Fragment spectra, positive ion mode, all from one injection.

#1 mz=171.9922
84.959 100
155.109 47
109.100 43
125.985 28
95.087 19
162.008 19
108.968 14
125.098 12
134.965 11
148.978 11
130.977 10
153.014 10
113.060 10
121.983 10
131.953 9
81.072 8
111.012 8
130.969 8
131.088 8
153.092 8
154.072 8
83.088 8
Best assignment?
No confident formula. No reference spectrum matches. Retention time: 2.1 min.

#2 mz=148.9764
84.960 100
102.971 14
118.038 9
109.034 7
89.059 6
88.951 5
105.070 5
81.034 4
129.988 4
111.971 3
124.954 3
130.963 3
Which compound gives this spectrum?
Likely iron adduct ion: FeC2H7NO3+. Confidence 0.96. Retention time: 2.2 min.

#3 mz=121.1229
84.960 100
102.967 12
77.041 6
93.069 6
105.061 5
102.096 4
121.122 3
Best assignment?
Ion formula C6H17O2+; adduct and structure open. Another ion of the same compound would help confirm this. Some main peaks are unassigned, so the spectrum may be mixed. Retention time: 2.2 min.

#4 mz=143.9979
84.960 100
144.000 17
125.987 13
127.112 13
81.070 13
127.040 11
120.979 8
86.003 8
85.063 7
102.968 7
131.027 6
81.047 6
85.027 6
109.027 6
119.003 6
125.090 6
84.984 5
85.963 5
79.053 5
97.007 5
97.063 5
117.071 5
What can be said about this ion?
Precursor loses H2O to 125.987. No confident formula. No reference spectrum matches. Retention time: 2.2 min.

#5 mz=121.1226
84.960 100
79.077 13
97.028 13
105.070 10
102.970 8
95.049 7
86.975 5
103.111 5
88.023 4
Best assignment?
Ion formula C6H17O2+; adduct and structure open. Another ion of the same compound would help confirm this. Some main peaks are unassigned, so the spectrum may be mixed. Retention time: 2.2 min.

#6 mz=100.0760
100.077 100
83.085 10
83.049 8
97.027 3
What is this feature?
Ion formula C5H10NO+; adduct and structure open. Retention time: 2.2 min.

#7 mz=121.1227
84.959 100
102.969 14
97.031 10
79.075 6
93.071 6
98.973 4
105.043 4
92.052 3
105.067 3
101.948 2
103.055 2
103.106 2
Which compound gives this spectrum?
Ion formula C6H17O2+; adduct and structure open. Another ion of the same compound would help confirm this. Some main peaks are unassigned, so the spectrum may be mixed. Retention time: 2.2 min.

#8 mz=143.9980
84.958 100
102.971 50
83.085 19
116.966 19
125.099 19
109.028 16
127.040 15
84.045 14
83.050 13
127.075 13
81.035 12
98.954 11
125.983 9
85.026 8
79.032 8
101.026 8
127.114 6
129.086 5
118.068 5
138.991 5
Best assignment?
No confident formula. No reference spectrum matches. Retention time: 2.2 min.

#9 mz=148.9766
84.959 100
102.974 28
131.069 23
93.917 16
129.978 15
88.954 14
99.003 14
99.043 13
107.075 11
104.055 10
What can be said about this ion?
Likely iron adduct ion: FeC2H7NO3+. This scan alone may not settle the call. Confidence 0.94. Retention time: 2.3 min.

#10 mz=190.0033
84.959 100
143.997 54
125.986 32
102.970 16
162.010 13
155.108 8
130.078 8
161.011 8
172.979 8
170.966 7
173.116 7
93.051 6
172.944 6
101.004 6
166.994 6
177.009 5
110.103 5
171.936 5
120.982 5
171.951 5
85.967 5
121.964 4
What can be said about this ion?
Likely inorganic or metal-containing ion. Confidence 0.80. Retention time: 2.3 min.

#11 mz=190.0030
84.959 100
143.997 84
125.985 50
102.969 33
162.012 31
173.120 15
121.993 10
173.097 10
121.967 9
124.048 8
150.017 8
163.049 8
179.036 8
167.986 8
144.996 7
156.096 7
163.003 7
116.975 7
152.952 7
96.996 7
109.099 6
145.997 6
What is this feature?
Likely inorganic or metal-containing ion. This scan alone may not settle the call. Confidence 0.78. Retention time: 2.3 min.

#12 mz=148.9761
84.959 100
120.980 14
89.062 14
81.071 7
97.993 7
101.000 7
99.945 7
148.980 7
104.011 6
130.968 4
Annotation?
Likely inorganic or metal-containing ion. This scan alone may not settle the call. Confidence 0.68. Retention time: 2.3 min.

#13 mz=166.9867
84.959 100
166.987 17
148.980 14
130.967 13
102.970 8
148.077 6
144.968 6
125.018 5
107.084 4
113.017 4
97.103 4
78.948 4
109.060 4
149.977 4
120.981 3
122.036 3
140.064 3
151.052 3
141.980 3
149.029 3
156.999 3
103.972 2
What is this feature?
Likely inorganic or metal-containing ion. Confidence 0.80. Retention time: 2.3 min.

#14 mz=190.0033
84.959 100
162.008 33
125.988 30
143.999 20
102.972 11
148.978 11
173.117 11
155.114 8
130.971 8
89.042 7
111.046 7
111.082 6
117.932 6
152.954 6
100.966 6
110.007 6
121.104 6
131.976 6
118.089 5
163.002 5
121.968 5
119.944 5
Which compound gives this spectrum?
Likely inorganic or metal-containing ion. This scan alone may not settle the call. Confidence 0.78. Retention time: 2.3 min.

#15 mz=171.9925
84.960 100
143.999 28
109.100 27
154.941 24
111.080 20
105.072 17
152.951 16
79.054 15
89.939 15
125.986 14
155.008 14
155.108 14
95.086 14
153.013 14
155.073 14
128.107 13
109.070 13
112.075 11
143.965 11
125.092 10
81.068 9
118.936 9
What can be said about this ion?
Precursor loses CO to 143.999, CH2O2 to 125.986. No confident formula. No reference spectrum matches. Retention time: 2.3 min.

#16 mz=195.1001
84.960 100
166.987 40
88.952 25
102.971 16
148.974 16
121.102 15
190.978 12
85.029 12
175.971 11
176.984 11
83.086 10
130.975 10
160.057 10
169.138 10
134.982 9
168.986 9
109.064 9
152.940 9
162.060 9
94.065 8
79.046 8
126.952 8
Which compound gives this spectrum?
Best ion formula, uncertain: C9H16NaO3+. Another ion of the same compound would help confirm this. Some main peaks are unassigned, so the spectrum may be mixed. Retention time: 2.3 min.

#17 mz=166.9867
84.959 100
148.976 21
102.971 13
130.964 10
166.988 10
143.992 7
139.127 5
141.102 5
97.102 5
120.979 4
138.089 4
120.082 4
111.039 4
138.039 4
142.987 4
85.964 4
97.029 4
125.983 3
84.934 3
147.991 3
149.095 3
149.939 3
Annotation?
Likely inorganic or metal-containing ion. Confidence 0.80. Retention time: 2.3 min.

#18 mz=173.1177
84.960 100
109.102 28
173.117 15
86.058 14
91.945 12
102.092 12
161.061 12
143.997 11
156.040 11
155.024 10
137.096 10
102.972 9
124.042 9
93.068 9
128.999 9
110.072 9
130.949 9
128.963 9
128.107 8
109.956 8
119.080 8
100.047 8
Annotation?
Likely formula C9H16O3 ([M+H]+, ion C9H17O3+). Some main peaks are unassigned, so the spectrum may be mixed. Retention time: 2.4 min.

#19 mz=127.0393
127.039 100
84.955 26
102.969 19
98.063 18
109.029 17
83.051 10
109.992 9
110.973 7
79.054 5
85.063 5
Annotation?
Best ion formula, uncertain: C6H7O3+. Retention time: 2.4 min.

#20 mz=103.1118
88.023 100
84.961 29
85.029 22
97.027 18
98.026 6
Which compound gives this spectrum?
Best ion formula, uncertain: C6H15O+. Some main peaks are unassigned, so the spectrum may be mixed. Retention time: 2.4 min.

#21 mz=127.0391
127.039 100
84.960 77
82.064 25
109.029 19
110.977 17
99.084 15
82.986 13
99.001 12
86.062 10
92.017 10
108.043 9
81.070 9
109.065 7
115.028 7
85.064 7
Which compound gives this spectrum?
Best ion formula, uncertain: C6H7O3+. This scan alone may not settle the call. Retention time: 2.4 min.

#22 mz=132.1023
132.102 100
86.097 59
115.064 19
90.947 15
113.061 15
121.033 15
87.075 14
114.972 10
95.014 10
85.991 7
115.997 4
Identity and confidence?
Likely formula C6H13NO2 ([M+H]+, ion C6H14NO2+). Retention time: 2.5 min.

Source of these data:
Acquired on: maXis
Run type: blank
Dataset: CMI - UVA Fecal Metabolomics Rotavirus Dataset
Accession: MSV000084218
